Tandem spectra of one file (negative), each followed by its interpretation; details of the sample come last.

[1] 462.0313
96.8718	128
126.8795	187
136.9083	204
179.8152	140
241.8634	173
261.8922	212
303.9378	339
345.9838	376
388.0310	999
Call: Mass differences fit C2H2O3 to 388.0310. Candidate ion formulas, none certain: C11H18N3O13P2- (score 0.16, explains 57%). Retention time: 52.6 min. CE 30.

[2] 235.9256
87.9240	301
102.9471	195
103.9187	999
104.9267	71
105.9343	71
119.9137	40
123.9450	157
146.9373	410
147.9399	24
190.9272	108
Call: Reads as inorganic or metal-containing ion. Retention time: 52.6 min. CE 30.

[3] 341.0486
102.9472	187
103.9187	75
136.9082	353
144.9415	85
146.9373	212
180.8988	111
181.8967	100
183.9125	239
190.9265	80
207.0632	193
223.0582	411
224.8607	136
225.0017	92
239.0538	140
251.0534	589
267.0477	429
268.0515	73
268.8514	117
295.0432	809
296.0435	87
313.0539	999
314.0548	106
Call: Mass differences fit CO to 313.0539, CH2O2 to 295.0432. Retention time: 52.6 min. CE 30.

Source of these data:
Organism listed for the study: Reticulitermes speratus
Mass spectrometer: Q Exactive
Sample metadata: tissue: Worker midgut content; organism: Reticulitermes speratus; isolate: WMC_MT552
